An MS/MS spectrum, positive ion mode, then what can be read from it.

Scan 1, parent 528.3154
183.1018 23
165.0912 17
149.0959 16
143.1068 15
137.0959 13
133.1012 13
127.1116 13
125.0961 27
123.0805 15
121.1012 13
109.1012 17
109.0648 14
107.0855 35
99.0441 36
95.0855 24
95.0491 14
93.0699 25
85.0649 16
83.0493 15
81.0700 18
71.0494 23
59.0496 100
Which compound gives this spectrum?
Likely formula C27H42O9 ([M+NH4]+, ion C27H46NO9+). A better scan would help confirm this. (p = 0.75). It comes off at 4.0 min.
Annotated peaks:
183.1018: C10H15O3+
165.0912: C10H13O2+
149.0959: C10H13O+
143.1068: C8H15O2+
137.0959: C9H13O+
133.1012: C10H13+
127.1116: C8H15O+
125.0961: C8H13O+
123.0805: C8H11O+
121.1012: C9H13+
109.1012: C8H13+
109.0648: C7H9O+
107.0855: C8H11+
99.0441: C5H7O2+
95.0855: C7H11+
95.0491: C6H7O+
93.0699: C7H9+
85.0649: C5H9O+
83.0493: C5H7O+
81.0700: C6H9+
71.0494: C4H7O+
59.0496: C3H7O+

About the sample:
Source given for the study: environmental samples
MS platform: Q Exactive
Preparation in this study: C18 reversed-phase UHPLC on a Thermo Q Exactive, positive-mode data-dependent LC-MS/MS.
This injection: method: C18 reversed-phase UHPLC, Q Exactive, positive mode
Title: EMP 500 Metabolomics
MassIVE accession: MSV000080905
